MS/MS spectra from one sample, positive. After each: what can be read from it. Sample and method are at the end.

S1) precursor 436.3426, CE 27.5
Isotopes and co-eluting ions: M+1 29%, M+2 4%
VERY STRONG, above 70% of base peak: [149.024 [C8H5O3+]]
MEDIUM, 10-30%: [167.034 [C8H7O4+] 71.086 [C5H11+] 57.071 [C4H9+] 209.081 [C11H13O4+]]
WEAK, below 10%: [191.071 [C11H11O3+] 232.909 113.133 164.921]
Assignment: C26H46NO4+; most likely C26H42O4 as [M+NH4]+. No structure assigned. Observed at 5.5 min.
Candidates for C26H42O4 [M+NH4]+, with the chance of each: Dinonyl phthalate, CCCCCCCCCOC(=O)c1ccccc1C(=O)OCCCCCCCCC (0.11); Octyl decyl phthalate, CCCCCCCCCCOC(=O)c1ccccc1C(=O)OCCCCCCCC (0.05); 1-O-heptyl 2-O-undecyl benzene-1,2-dicarboxylate, CCCCCCCCCCCOC(=O)c1ccccc1C(=O)OCCCCCCC (0.04); bis(2-ethylheptyl) benzene-1,2-dicarboxylate, CCCCCC(CC)COC(=O)c1ccccc1C(=O)OCC(CC)CCCCC (0.03); not listed (0.77)

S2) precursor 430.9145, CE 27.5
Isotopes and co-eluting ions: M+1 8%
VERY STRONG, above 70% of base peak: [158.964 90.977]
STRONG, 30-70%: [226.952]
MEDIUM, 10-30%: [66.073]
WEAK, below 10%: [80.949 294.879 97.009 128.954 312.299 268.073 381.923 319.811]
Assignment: Probably not a sample metabolite as such: salt cluster ion, C6H6O12Na7+. Observed at 5.5 min.

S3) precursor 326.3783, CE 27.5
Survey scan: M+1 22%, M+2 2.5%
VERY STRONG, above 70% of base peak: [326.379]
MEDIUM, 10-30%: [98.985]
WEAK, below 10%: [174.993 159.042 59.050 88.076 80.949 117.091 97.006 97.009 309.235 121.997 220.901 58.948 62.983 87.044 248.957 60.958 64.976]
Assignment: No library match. No formula scored well. Low-mass fragments fit 117.091 C6H13O2+, 88.076 C4H10NO+. Observed at 5.5 min.

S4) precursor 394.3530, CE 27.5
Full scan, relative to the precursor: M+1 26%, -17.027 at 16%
VERY STRONG, above 70% of base peak: [89.060 195.123 [C8H19O5+] 133.086]
STRONG, 30-70%: [97.008]
MEDIUM, 10-30%: [150.027 149.024 151.028 80.949 71.086 [C5H11+] 177.113 72.090 57.071 [C4H9+] 107.071 [C4H11O3+] 151.096 [C6H15O4+] 152.031]
WEAK, below 10%: [377.265 209.082 149.117 [C7H17O3+] 58.074 85.102 [C6H13+] 87.081 [C5H11O+] 82.946 139.940 370.458 107.138 76.947 211.087 110.126 102.113 117.080]
Assignment: C21H48NO5+; most likely C21H44O5 as [M+NH4]+. No structure assigned. This scan alone may not settle the call. Observed at 5.5 min.
Candidates for C21H44O5 [M+NH4]+, with the chance of each: 2-[2-[2-(2-tridecoxyethoxy)ethoxy]ethoxy]ethanol, CCCCCCCCCCCCCOCCOCCOCCOCCO (0.18); CCCCCCCCCCCC(C)OCCOCCOCCOCCO (in silico) (0.03); not listed (0.79)

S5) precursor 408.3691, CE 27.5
VERY STRONG, above 70% of base peak: [195.123 [C8H19O5+] 89.060 251.047]
STRONG, 30-70%: [133.086]
MEDIUM, 10-30%: [164.921 90.977 311.105 222.879 57.071 [C4H9+] 149.118 [C7H17O3+] 107.071 [C4H11O3+] 97.009]
WEAK, below 10%: [158.964 71.086 [C5H11+] 80.949 69.071 [C5H9+] 178.902 177.112 149.024 251.843 277.818 317.668 63.910 127.978]
Assignment: Best ion formula, uncertain: C22H50NO5+. The spectrum may be mixed. Observed at 5.5 min.
Candidates for C22H46O5 [M+NH4]+, with the chance of each: 2-[2-[2-(2-tetradecoxyethoxy)ethoxy]ethoxy]ethanol, CCCCCCCCCCCCCCOCCOCCOCCOCCO (0.39); CCCCCCCCCCCCC(C)OCCOCCOCCOCCO (in silico) (0.03); not listed (0.58)

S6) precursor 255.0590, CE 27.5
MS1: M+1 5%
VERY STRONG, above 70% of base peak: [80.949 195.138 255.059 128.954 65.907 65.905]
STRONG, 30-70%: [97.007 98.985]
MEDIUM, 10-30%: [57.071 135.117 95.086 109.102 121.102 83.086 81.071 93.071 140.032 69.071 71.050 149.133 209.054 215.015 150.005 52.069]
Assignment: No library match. No formula scored well. Neutral losses: CH2O2 to 209.054. Low-mass fragments fit 71.050 C4H7O+. Observed at 5.5 min.

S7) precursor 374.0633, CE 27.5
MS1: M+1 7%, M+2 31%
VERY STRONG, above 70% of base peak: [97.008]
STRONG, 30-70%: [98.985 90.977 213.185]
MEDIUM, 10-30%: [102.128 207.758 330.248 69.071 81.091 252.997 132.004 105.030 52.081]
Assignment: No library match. No formula scored well. Low-mass fragments fit 102.128 C6H16N+, 69.071 C5H9+. Observed at 5.5 min.

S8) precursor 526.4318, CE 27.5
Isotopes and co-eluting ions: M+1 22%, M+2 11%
VERY STRONG, above 70% of base peak: [133.086 89.060]
MEDIUM, 10-30%: [177.113 128.954 80.949 97.007 327.203 [C14H31O8+] 149.117 [C7H17O3+]]
WEAK, below 10%: [339.015 506.203 404.271 481.401 283.176 [C12H27O7+] 167.992 412.291 402.854 450.507 443.423 56.896 70.051 65.048]
Assignment: C27H60NO8+; most likely C27H56O8 as [M+NH4]+. No structure assigned. Class: Organooxygen compounds. This scan alone may not settle the call. Observed at 5.5 min.
Candidates for C27H56O8 [M+NH4]+, with the chance of each: CCCCCCCCCCCCCOCCOCCOCCOCCOCCOCCOCCO (0.32); CC(C)CCCCCCCCCCOCCOCCOCCOCCOCCOCCOCCO (0.05); not listed (0.63)

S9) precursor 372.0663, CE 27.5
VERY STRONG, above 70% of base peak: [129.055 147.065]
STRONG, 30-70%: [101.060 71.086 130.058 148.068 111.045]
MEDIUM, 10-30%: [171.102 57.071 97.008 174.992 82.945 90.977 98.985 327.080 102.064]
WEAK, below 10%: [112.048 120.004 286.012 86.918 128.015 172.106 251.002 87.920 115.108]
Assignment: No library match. Candidate ion formulas, none certain: C15H19NO6PS+, score 0.18. Low-mass fragments fit 171.102 C9H15O3+, 129.055 C6H9O3+, 111.045 C6H7O2+, 101.060 C5H9O2+. The spectrum may be mixed. Observed at 5.5 min.

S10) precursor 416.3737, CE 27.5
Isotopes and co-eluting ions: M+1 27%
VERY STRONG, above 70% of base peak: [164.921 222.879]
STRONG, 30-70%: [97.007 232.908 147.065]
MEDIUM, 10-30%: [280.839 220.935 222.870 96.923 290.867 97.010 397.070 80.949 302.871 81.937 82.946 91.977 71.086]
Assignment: Best ion formula, uncertain: C24H50NO4+. This scan alone may not settle the call. Much of the strong signal is not assigned to this ion. Observed at 5.5 min.

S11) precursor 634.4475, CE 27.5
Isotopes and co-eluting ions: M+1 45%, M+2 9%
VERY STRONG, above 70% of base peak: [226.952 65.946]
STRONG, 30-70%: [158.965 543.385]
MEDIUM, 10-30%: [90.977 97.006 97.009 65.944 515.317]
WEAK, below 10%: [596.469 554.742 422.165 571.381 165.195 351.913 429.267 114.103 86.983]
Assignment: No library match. No formula scored well. Neutral losses: C3H9NO2 to 543.385. Low-mass fragments fit 114.103 C5H12N3+. Observed at 5.5 min.

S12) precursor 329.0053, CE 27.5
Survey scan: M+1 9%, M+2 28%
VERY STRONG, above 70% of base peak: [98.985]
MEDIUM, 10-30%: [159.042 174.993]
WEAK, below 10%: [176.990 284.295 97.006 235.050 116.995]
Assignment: Best ion formula, uncertain: C9H19Cl3O4P+. What was isolated is the M+2 isotope of that ion. Observed at 5.5 min.

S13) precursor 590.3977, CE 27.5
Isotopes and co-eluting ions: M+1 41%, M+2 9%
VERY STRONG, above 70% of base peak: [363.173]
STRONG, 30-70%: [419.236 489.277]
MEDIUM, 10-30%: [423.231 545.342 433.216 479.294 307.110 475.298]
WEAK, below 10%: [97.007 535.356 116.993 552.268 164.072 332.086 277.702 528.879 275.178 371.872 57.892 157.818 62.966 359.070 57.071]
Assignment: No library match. Candidate ion formulas, none certain: C34H57NO5P+, score 0.47. Neutral losses: C2H7N to 545.342. Observed at 5.5 min.

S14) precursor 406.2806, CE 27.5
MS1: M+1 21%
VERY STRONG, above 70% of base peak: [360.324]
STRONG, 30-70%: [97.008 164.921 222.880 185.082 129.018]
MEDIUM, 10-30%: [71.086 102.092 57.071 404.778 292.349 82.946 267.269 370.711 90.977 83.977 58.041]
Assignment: Best ion formula, uncertain: C20H40NO7+. Much of the strong signal is not assigned to this ion. Observed at 5.5 min.

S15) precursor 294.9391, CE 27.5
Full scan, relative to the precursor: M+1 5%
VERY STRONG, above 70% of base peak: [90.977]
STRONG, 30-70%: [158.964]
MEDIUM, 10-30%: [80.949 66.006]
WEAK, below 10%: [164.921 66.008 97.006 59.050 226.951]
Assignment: Reads as inorganic or metal-containing ion. Observed at 5.5 min.

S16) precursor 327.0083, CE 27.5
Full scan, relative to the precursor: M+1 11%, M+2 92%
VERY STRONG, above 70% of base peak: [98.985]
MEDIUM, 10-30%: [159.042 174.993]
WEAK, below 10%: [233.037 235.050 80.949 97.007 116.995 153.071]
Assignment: Best ion formula, uncertain: C9H19Cl3O4P+. Observed at 5.5 min.

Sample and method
Source: Homo sapiens
Instrument: Thermo Q Exactive Orbitrap
Sample: treatment: adipogenic differentiation cocktail; strain: TERT-hWA; time: day 6; extract: hexane phase; material: Adipocyte spheroids; method: hexane phase; reversed phase C18; positive mode
Dataset: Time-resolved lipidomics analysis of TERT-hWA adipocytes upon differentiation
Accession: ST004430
